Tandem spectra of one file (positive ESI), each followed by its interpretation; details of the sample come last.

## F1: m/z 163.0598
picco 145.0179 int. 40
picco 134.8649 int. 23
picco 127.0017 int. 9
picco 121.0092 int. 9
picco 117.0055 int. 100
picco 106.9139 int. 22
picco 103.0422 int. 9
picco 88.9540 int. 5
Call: Ion formula probably C6H11O5+. A better scan would help confirm this. Much of the strong signal is not assigned to this ion. The spectrum may be mixed. RT 18.9 min. Energy setting: 35.

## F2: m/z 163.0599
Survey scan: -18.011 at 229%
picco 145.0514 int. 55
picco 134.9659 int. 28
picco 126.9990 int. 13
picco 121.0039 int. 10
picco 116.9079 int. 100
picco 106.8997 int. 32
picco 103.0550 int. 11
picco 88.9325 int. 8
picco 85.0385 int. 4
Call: Ion formula probably C6H11O5+. Much of the strong signal is not assigned to this ion. RT 19.0 min. Energy setting: 35.

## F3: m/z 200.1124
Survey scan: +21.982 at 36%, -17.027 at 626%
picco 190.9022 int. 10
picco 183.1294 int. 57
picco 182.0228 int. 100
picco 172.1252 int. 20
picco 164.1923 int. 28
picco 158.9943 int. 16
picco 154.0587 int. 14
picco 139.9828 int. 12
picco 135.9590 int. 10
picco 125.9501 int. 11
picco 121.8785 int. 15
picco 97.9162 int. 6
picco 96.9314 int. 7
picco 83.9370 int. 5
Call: Ion formula probably C6H18NO6+. Another ion of the same compound would help confirm this. Much of the strong signal is not assigned to this ion. RT 19.1 min. Energy setting: 35.

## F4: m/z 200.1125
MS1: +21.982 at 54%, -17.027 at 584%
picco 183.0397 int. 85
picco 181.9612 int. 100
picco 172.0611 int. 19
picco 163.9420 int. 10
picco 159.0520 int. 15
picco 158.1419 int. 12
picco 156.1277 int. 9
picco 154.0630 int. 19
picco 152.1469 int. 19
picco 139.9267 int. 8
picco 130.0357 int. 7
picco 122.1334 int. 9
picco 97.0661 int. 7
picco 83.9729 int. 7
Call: Ion formula probably C6H18NO6+. Another ion of the same compound would help confirm this. Much of the strong signal is not assigned to this ion. RT 19.1 min. Energy setting: 35.

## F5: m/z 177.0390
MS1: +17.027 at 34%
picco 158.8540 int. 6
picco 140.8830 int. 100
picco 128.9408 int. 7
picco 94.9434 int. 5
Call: Composition C6H9O6+; not identified further. A better scan would help confirm this. Much of the strong signal is not assigned to this ion. RT 19.2 min. Energy setting: 35.

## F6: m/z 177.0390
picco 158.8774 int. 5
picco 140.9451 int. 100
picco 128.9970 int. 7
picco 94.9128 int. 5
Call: Composition C6H9O6+; not identified further. A better scan would help confirm this. Much of the strong signal is not assigned to this ion. The spectrum may be mixed. RT 19.2 min. Energy setting: 35.

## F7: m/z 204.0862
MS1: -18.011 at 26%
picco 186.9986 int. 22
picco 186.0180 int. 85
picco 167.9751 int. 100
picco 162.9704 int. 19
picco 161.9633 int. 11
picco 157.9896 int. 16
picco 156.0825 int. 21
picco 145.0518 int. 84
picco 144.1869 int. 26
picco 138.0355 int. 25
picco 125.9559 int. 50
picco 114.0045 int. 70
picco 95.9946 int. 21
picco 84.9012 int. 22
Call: Composition C8H14NO5+; not identified further. A better scan would help confirm this. Much of the strong signal is not assigned to this ion. RT 19.4 min. Energy setting: 35.

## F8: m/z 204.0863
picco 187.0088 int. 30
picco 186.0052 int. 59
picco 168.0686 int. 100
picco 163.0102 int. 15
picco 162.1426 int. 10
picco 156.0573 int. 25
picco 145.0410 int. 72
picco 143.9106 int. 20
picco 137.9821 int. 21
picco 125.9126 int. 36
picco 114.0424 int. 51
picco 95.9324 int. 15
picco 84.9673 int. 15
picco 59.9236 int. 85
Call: Ion formula probably C8H14NO5+. Another ion of the same compound would help confirm this. Much of the strong signal is not assigned to this ion. The spectrum may be mixed. RT 19.4 min. Energy setting: 35.

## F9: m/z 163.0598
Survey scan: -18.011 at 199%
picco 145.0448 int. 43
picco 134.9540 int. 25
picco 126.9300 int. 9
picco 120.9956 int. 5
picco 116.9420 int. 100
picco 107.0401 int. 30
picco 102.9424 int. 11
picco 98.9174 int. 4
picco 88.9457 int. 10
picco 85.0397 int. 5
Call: Ion formula probably C6H11O5+. Much of the strong signal is not assigned to this ion. RT 19.5 min. Energy setting: 35.

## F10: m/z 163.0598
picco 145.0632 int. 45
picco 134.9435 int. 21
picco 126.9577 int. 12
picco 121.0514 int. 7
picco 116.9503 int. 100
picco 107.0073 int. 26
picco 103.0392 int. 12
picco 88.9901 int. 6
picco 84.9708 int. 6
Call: Ion formula probably C6H11O5+. Much of the strong signal is not assigned to this ion. The spectrum may be mixed. RT 19.5 min. Energy setting: 35.

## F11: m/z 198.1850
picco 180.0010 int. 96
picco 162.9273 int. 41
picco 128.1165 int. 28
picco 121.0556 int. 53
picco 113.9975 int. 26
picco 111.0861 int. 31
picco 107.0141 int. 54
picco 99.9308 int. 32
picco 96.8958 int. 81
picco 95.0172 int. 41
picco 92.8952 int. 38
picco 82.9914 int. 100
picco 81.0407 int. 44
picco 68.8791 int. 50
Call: Ion formula probably C12H24NO+. Much of the strong signal is not assigned to this ion. The spectrum may be mixed. RT 19.6 min. Energy setting: 35.

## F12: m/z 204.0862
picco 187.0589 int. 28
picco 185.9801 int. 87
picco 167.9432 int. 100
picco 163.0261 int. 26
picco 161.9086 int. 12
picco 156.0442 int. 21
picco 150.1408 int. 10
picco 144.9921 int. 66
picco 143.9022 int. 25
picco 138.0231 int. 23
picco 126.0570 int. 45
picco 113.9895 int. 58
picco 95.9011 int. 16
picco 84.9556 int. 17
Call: Composition C8H14NO5+; not identified further. A better scan would help confirm this. Much of the strong signal is not assigned to this ion. The spectrum may be mixed. RT 19.9 min. Energy setting: 35.

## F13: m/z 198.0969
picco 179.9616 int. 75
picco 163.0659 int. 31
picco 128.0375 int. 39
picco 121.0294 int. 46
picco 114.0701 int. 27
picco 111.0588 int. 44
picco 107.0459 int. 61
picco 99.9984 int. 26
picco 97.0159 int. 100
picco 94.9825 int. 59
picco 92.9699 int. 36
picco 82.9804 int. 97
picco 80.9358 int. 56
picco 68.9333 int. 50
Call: Ion formula probably C6H16NO6+. Much of the strong signal is not assigned to this ion. The spectrum may be mixed. RT 20.0 min. Energy setting: 35.

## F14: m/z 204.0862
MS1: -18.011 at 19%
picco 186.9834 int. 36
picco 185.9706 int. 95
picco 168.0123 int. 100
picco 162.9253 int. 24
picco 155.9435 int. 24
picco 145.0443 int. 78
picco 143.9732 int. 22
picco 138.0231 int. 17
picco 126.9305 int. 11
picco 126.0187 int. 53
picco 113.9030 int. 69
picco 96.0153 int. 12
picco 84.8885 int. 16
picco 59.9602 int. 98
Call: Composition C8H14NO5+; not identified further. A better scan would help confirm this. Much of the strong signal is not assigned to this ion. RT 20.0 min. Energy setting: 35.

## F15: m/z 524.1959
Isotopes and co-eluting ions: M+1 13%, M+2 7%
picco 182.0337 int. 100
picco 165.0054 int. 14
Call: Ranked ion formulas (unconfirmed): C25H36NO7P2+ 0.17. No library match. RT 20.1 min. Energy setting: 35.

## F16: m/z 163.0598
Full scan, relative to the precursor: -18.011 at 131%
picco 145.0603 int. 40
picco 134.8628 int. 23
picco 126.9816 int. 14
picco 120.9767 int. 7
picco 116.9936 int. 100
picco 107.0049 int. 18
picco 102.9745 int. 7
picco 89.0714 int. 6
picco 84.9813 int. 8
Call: Ion formula probably C6H11O5+. Another ion of the same compound would help confirm this. Much of the strong signal is not assigned to this ion. RT 20.1 min. Energy setting: 35.

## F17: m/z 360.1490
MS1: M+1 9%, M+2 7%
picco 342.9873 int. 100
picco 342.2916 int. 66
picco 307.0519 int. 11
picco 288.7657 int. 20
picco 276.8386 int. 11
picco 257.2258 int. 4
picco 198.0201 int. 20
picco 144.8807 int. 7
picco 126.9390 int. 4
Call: Ion formula probably C12H26NO11+. A better scan would help confirm this. Much of the strong signal is not assigned to this ion. RT 20.1 min. Energy setting: 35.

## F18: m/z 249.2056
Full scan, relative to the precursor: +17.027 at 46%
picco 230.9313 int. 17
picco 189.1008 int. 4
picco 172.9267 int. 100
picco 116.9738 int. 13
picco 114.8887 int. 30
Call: Composition C13H29O4+; not identified further. A better scan would help confirm this. Much of the strong signal is not assigned to this ion. RT 20.1 min. Energy setting: 35.

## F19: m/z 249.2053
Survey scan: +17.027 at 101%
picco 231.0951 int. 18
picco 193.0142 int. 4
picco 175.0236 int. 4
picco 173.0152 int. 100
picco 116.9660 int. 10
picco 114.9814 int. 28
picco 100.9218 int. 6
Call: Composition C13H29O4+; not identified further. A better scan would help confirm this. Much of the strong signal is not assigned to this ion. RT 20.2 min. Energy setting: 35.

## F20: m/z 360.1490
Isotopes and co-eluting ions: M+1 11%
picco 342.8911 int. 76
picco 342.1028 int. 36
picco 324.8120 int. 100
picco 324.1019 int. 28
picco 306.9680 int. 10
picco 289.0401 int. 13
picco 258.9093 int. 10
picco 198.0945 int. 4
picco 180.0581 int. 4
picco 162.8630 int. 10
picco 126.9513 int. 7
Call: Ion formula probably C12H26NO11+. A better scan would help confirm this. Much of the strong signal is not assigned to this ion. RT 20.2 min. Energy setting: 35.

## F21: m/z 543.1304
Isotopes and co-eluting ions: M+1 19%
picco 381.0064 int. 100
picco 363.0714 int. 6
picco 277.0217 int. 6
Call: Ranked ion formulas (unconfirmed): C18H27N2O17+ 0.49. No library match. RT 20.3 min. Energy setting: 35.

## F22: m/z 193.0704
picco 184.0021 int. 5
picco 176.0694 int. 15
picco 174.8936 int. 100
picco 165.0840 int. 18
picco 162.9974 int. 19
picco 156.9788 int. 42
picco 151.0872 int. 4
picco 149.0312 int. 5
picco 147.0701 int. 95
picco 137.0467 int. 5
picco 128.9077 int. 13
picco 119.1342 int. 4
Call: Ion formula probably C7H13O6+. A better scan would help confirm this. Much of the strong signal is not assigned to this ion. RT 20.8 min. Energy setting: 35.

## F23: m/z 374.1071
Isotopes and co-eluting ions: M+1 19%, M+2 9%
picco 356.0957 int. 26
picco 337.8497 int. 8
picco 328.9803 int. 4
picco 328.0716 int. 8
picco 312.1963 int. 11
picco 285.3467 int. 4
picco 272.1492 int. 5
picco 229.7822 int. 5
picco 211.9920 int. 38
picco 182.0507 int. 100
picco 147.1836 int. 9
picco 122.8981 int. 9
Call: Neutral losses: H2O to 356.0957. No formula scored well. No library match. RT 20.8 min. Energy setting: 35.

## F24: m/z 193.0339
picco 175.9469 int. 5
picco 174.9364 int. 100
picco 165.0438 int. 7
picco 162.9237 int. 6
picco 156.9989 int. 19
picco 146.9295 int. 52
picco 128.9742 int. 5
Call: Ion formula probably C6H9O7+. Another ion of the same compound would help confirm this. Much of the strong signal is not assigned to this ion. The spectrum may be mixed. RT 20.9 min. Energy setting: 35.

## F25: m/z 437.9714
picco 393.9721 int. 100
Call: Likely inorganic or metal-containing ion. A better scan would help confirm this. RT 20.9 min. Energy setting: 35.

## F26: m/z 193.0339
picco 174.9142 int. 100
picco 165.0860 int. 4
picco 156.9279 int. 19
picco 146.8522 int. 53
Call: Likely inorganic or metal-containing ion. The spectrum may be mixed. RT 20.9 min. Energy setting: 35.

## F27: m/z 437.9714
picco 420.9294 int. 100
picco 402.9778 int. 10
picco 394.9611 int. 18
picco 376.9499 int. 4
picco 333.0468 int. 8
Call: Likely inorganic or metal-containing ion. RT 21.0 min. Energy setting: 35.

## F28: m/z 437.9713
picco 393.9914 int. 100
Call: Likely inorganic or metal-containing ion. A better scan would help confirm this. RT 21.0 min. Energy setting: 35.

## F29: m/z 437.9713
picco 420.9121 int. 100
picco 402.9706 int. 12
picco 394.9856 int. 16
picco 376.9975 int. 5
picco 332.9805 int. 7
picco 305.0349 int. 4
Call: Likely inorganic or metal-containing ion. RT 21.0 min. Energy setting: 35.

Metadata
Listed for the study as a whole: Petroselinum crispum, blank sample
MS platform: LTQ-FT (Thermo Fisher Scientific)
Sample: tissue: shoot; cultivar: Paramount; treatment: greenhouse grown, 34S labeled
Data set: LC-MS analysis of parsley
